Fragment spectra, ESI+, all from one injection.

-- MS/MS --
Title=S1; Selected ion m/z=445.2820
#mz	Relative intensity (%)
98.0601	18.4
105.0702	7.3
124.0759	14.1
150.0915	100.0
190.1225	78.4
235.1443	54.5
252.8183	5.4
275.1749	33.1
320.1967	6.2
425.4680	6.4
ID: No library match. Formula: undetermined. Small ions: 150.0915 C9H12NO+, 124.0759 C7H10NO+, 105.0702 C8H9+, 98.0601 C5H8NO+. Elutes at 192 s.

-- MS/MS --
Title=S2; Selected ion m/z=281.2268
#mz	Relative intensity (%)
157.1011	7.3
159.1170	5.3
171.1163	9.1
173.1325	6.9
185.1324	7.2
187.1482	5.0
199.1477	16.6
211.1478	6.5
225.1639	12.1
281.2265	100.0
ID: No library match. Formula: undetermined. Losses from the precursor: C4H8 to 225.1639. Small ions: 173.1325 C13H17+, 159.1170 C12H15+, 157.1011 C12H13+. Elutes at 184 s.

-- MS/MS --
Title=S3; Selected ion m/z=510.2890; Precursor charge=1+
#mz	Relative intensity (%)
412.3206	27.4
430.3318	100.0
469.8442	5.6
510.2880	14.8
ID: Tentative composition C27H44NO6S+. Elutes at 196 s.
Annotated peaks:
510.2880 C27H44NO6S+ (precursor)
430.3318 C27H44NO3+ (SO3 lost)
412.3206 C27H42NO2+ (H2O4S lost)

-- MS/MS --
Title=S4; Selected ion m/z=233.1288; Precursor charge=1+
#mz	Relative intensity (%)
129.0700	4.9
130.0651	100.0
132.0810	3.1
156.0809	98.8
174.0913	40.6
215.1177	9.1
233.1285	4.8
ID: Tentatively N-acetyl-l-tryptophanol, CC(=O)NC(CO)Cc1c[nH]c2ccccc12 (C13H16N2O2, [M+H]+). Elutes at 167 s.
Annotated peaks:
233.1285 C13H17N2O2+ (precursor)
215.1177 C13H15N2O+ (H2O lost)
174.0913 C11H12NO+ (C2H5NO lost)
156.0809 C11H10N+ (C2H7NO2 lost)
130.0651 C9H8N+ (C4H9NO2 lost)
129.0700 C10H9+ (C3H8N2O2 lost)
Chance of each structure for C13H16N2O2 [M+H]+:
N-acetyl-l-tryptophanol, CC(=O)NC(CO)Cc1c[nH]c2ccccc12, p=0.62
other, p=0.38

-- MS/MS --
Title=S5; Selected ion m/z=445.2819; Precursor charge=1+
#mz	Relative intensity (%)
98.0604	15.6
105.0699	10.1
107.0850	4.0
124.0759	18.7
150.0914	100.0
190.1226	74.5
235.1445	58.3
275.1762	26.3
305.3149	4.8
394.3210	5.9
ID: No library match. Formula candidates: C24H37N4O4+ (87% of fragment height). Small ions: 150.0914 C9H12NO+, 124.0759 C7H10NO+, 105.0699 C8H9+, 98.0604 C5H8NO+. Elutes at 168 s.

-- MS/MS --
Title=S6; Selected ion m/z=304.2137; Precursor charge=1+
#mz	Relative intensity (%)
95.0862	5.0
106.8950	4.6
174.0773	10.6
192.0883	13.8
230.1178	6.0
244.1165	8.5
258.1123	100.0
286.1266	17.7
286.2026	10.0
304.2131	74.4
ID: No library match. Formula: undetermined. Small ions: 174.0773 C8H8N5+, 95.0862 C7H11+. Elutes at 193 s.

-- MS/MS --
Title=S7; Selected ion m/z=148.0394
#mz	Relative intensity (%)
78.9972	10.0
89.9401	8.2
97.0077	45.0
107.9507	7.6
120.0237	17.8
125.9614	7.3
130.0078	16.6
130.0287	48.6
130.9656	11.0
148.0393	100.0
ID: C8H6NO2+; most likely C8H5NO2 as [M+H]+. No structure assigned. Elutes at 119 s.

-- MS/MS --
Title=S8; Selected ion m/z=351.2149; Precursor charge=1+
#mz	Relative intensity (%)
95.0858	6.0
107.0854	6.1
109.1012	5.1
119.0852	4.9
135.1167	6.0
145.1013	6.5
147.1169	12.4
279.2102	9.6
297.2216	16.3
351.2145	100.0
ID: Tentative composition C18H32NaO5+. This scan alone may not settle the call. Elutes at 199 s.
Annotated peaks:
351.2145 C18H32NaO5+ (precursor)
147.1169 C11H15+
145.1013 C11H13+
135.1167 C10H15+
119.0852 C9H11+
109.1012 C8H13+
107.0854 C8H11+
95.0858 C7H11+

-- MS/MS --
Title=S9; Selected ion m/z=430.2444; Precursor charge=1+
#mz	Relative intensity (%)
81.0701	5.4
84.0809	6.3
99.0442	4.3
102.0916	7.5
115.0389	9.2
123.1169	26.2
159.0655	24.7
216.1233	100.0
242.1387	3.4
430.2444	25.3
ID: Likely COC(=O)CCC(=O)OCCN1C(C)(C)CC(OC(=O)CCC(=O)OC)CC1(C)C (C21H35NO8, [M+H]+). Elutes at 189 s.
Annotated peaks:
430.2444 C21H36NO8+ (precursor)
216.1233 C10H18NO4+
159.0655 C7H11O4+ (piece *CCOC(=O)CCC(=O)OC)
123.1169 C9H15+
115.0389 C5H7O3+ (piece *C(=O)CCC(=O)OC)
102.0916 C5H12NO+
99.0442 C5H7O2+
84.0809 C5H10N+ tetrahydropyridinium (piperidine type)
81.0701 C6H9+
Chance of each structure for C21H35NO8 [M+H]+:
COC(=O)CCC(=O)OCCN1C(C)(C)CC(OC(=O)CCC(=O)OC)CC1(C)C, p=0.78
other, p=0.22

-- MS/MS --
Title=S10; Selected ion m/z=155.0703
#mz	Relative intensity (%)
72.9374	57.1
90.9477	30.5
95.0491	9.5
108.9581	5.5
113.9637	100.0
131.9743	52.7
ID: Ion formula C8H11O3+; adduct and structure open. Much of the strong signal is not assigned to this ion. Elutes at 126 s.

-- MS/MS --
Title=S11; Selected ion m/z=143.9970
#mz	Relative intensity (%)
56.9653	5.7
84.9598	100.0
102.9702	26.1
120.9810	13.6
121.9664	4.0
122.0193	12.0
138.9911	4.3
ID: Likely inorganic or metal-containing ion. Elutes at 172 s.

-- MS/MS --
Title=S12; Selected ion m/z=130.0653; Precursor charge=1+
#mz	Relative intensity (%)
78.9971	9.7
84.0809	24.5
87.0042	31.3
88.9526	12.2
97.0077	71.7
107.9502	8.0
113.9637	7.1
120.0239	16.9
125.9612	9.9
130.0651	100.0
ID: Tentative composition C9H8N+. Possibly formed in the source. Much of the strong signal is not assigned to this ion. Elutes at 166 s.

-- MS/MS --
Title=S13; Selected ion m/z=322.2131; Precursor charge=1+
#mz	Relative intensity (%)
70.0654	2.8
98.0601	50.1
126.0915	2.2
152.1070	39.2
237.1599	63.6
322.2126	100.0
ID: C17H28N3O3+; most likely C17H27N3O3 as [M+H]+. No structure assigned. Elutes at 152 s.
Annotated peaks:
322.2126 C17H28N3O3+ (precursor)
237.1599 C13H21N2O2+ (C4H7NO lost)
152.1070 C9H14NO+ (C8H14N2O2 lost)
98.0601 C5H8NO+
70.0654 C4H8N+

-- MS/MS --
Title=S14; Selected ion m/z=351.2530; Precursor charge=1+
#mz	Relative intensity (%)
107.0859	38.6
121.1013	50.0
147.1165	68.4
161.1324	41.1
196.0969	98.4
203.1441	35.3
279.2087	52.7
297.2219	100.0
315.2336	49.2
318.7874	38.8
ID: C21H35O4+; most likely C21H34O4 as [M+H]+. No structure assigned. Likely class: Steroids and steroid derivatives. Elutes at 199 s.
Annotated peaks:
297.2219 C21H29O+ (3 H2O lost)
203.1441 C14H19O+ (C7H16O3 lost)
161.1324 C12H17+ (C9H18O4 lost)
147.1165 C11H15+
107.0859 C8H11+
Chance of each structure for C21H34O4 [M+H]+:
Tetrahydrocorticosterone, CC12CC(O)C3C(CCC4CC(O)CCC43C)C1CCC2C(=O)CO, p=0.32
Pregnanetriolone, CC(O)C1(O)CCC2C3CCC4CC(O)CCC4(C)C3C(=O)CC21C, p=0.13
Tetrahydrodeoxycortisol, CC12CCC(O)CC1CCC1C2CCC2(C)C1CCC2(O)C(=O)CO, p=0.08
3,16,17-trihydroxy-17-acetyl-androstane, CC(=O)C1(O)C(O)CC2C3CCC4CC(O)CCC4(C)C3CCC21C, p=0.05
CC12CCC3C(CC(O)C4CC(O)CCC43C)C1CCC2C(=O)CO, p=0.05
other, p=0.37

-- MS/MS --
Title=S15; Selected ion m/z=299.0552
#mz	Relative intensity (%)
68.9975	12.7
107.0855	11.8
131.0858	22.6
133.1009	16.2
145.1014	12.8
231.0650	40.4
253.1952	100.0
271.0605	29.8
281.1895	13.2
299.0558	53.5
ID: C16H11O6+; most likely C16H10O6 as [M+H]+. No structure assigned. Elutes at 180 s.

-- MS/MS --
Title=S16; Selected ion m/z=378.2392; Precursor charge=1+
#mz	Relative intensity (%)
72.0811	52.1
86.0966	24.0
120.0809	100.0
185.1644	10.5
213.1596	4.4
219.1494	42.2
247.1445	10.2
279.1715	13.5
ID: Tentatively Phe-Leu-Val, CC(C)CC(NC(=O)C(N)Cc1ccccc1)C(=O)NC(C(=O)O)C(C)C or a related isomer (C20H31N3O4, [M+H]+). Elutes at 185 s.
Annotated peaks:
279.1715 C15H23N2O3+ (C5H9NO lost)
247.1445 C14H19N2O2+ (C6H13NO2 lost)
219.1494 C13H19N2O+ (C7H13NO3 lost)
213.1596 C11H21N2O2+ (C9H11NO2 lost)
185.1644 C10H21N2O+ (C10H11NO3 lost)
120.0809 C8H10N+
86.0966 C5H12N+
72.0811 C4H10N+

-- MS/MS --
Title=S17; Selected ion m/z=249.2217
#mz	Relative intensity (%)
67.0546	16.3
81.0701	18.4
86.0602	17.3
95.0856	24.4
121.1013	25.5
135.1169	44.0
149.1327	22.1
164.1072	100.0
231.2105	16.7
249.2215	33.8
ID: Ion formula C17H29O+; adduct and structure open. Elutes at 178 s.
Annotated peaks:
249.2215 C17H29O+ (precursor)
231.2105 C17H27+ (H2O lost)
149.1327 C11H17+ (C6H12O lost)
135.1169 C10H15+ (C7H14O lost)
95.0856 C7H11+ (C10H18O lost)
81.0701 C6H9+ (C11H20O lost)
67.0546 C5H7+ (C12H22O lost)

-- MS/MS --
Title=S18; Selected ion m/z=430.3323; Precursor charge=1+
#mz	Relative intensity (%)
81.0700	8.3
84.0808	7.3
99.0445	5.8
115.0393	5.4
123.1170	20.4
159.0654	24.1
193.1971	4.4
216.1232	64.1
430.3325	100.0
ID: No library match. Formula: undetermined. Small ions: 159.0654 C7H11O4+, 123.1170 C9H15+, 115.0393 C5H7O3+, 99.0445 C5H7O2+, 84.0808 C5H10N+, 81.0700 C6H9+. Elutes at 185 s.

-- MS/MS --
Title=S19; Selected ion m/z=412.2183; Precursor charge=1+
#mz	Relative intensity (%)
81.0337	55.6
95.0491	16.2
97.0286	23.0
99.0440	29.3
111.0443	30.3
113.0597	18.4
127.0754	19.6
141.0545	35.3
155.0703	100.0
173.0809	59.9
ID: C17H34NO10+; most likely C17H30O10 as [M+NH4]+. No structure assigned. Elutes at 164 s.
Annotated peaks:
173.0809 C8H13O4+
155.0703 C8H11O3+
141.0545 C7H9O3+
127.0754 C7H11O2+
113.0597 C6H9O2+
111.0443 C6H7O2+
99.0440 C5H7O2+
97.0286 C5H5O2+
95.0491 C6H7O+
81.0337 C5H5O+

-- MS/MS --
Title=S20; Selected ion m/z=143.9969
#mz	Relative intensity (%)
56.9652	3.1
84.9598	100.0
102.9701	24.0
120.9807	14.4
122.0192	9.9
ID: Likely inorganic or metal-containing ion. Elutes at 124 s.

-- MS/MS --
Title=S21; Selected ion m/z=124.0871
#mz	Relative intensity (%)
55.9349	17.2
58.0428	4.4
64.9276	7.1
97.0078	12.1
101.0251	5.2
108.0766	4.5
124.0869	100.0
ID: Tentative composition C6H10N3+. This scan alone may not settle the call. Elutes at 136 s.

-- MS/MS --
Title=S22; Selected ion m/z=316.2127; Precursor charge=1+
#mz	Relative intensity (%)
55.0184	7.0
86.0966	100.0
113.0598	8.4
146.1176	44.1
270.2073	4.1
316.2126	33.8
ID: C16H30NO5+; most likely C16H29NO5 as [M+H]+. No structure assigned. This scan alone may not settle the call. Elutes at 187 s.
Annotated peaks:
316.2126 C16H30NO5+ (precursor)
270.2073 C15H28NO3+ (CH2O2 lost)
146.1176 C7H16NO2+ (C9H14O3 lost)
113.0598 C6H9O2+
86.0966 C5H12N+
55.0184 C3H3O+
Chance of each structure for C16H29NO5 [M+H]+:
CC(C)CC(NC(=O)CCCCCCCCC(=O)O)C(=O)O (in silico), p=0.08
CCC(C)C(NC(=O)CCCCCCCCC(=O)O)C(=O)O (in silico), p=0.04
other, p=0.88

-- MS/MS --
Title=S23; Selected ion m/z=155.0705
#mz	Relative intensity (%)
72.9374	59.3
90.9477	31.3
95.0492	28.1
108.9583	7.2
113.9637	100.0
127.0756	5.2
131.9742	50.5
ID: Ion formula C8H11O3+; adduct and structure open. Much of the strong signal is not assigned to this ion. Elutes at 162 s.

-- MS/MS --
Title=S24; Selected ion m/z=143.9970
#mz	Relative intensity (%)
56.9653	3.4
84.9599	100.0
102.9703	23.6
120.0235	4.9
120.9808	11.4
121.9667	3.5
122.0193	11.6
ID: Likely inorganic or metal-containing ion. Elutes at 147 s.

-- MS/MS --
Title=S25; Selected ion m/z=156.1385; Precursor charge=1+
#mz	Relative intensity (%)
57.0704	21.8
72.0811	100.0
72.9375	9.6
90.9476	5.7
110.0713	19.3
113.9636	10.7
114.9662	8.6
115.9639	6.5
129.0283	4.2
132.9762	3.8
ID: C9H18NO+; most likely C9H17NO as [M+H]+. No structure assigned. Elutes at 203 s.
Annotated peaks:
72.0811 C4H10N+ (C5H8O lost)
57.0704 C4H9+ (C5H9NO lost)

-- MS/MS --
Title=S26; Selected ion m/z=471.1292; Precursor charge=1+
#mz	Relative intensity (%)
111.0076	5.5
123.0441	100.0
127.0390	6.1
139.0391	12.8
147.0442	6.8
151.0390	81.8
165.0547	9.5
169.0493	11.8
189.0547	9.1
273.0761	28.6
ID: Tentative composition C24H23O10+. Elutes at 165 s.
Annotated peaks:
273.0761 C15H13O5+ (C9H10O5 lost)
189.0547 C11H9O3+
169.0493 C8H9O4+
165.0547 C9H9O3+
151.0390 C8H7O3+
147.0442 C9H7O2+
139.0391 C7H7O3+
127.0390 C6H7O3+
123.0441 C7H7O2+
111.0076 C5H3O3+

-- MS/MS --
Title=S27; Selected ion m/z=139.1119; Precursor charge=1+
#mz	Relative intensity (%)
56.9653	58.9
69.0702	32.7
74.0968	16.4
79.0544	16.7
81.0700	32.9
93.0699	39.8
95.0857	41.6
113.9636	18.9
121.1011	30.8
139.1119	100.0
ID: Ion formula C9H15O+; adduct and structure open. Elutes at 200 s.
Annotated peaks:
139.1119 C9H15O+ (precursor)
95.0857 C7H11+ (C2H4O lost)
93.0699 C7H9+ (C2H6O lost)
81.0700 C6H9+ (C3H6O lost)
79.0544 C6H7+ (C3H8O lost)
69.0702 C5H9+ (C4H6O lost)
Chance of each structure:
Trans,cis-2,6-Nonadienal, CCC=CCCC=CC=O as [M+H]+, p=0.10
4-Hydroxynonenal, CCCCCC(O)C=CC=O as [M+H-H2O]+, p=0.05
2-prop-2-enylcyclohexan-1-one, C=CCC1CCCCC1=O as [M+H]+, p=0.03
other, p=0.82

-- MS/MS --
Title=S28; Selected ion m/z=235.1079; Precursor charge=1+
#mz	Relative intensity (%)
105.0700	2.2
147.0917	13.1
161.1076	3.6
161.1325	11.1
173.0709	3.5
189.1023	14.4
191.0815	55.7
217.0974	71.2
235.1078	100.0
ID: Tentatively 4-(2-hydroxyethyl)-6,7-dimethyl-1H-quinoxaline-2,3-dione, Cc1cc2[nH]c(=O)c(=O)n(CCO)c2cc1C (C12H14N2O3, [M+H]+). Elutes at 175 s.
Annotated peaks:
235.1078 C12H15N2O3+ (precursor)
217.0974 C12H13N2O2+ (H2O lost)
191.0815 C10H11N2O2+ (C2H4O lost)
189.1023 C11H13N2O+ (CH2O2 lost)
173.0709 C10H9N2O+ (C2H6O2 lost)
161.1076 C10H13N2+ (C2H2O3 lost)
147.0917 C9H11N2+ (C3H4O3 lost)
Chance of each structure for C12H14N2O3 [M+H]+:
4-(2-hydroxyethyl)-6,7-dimethyl-1H-quinoxaline-2,3-dione, Cc1cc2[nH]c(=O)c(=O)n(CCO)c2cc1C, p=0.58
other, p=0.42

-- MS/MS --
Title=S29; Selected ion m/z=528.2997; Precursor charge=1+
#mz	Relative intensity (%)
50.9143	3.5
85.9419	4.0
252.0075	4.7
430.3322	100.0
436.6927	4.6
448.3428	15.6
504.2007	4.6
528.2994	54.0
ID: Tentative composition C27H46NO7S+. Likely class: Steroids and steroid derivatives. Elutes at 187 s.
Annotated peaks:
528.2994 C27H46NO7S+ (precursor)
448.3428 C27H46NO4+ (SO3 lost)
430.3322 C27H44NO3+ (H2O4S lost)

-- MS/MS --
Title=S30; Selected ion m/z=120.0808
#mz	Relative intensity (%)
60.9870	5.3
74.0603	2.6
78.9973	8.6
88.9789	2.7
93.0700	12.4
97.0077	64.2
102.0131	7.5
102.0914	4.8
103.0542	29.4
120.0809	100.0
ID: Ion formula C8H10N+; adduct and structure open. Elutes at 164 s.

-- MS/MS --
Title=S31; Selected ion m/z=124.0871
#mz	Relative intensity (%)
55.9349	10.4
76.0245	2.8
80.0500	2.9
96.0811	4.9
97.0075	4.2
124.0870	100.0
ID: C6H10N3+; most likely C6H9N3 as [M+H]+. No structure assigned. Elutes at 189 s.

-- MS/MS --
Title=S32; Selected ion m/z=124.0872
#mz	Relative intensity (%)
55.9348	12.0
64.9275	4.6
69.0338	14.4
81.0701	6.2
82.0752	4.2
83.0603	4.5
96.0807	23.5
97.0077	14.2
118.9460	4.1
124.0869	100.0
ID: Tentative composition C6H10N3+. Elutes at 160 s.

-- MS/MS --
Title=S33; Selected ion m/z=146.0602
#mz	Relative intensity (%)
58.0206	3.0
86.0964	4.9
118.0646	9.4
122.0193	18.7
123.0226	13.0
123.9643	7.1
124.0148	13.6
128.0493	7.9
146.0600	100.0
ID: Ion formula C9H8NO+; adduct and structure open. Elutes at 136 s.

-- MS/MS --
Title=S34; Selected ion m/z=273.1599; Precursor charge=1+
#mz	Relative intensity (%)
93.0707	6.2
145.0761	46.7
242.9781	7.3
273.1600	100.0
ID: C16H21N2O2+; most likely C16H20N2O2 as [M+H]+. No structure assigned. Elutes at 133 s.
Annotated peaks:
273.1600 C16H21N2O2+ (precursor)
145.0761 C9H9N2+ (C7H12O2 lost)
93.0707 C7H9+ (C9H12N2O2 lost)

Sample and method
Source given for the study: environmental samples
Instrument: Q Exactive
Method: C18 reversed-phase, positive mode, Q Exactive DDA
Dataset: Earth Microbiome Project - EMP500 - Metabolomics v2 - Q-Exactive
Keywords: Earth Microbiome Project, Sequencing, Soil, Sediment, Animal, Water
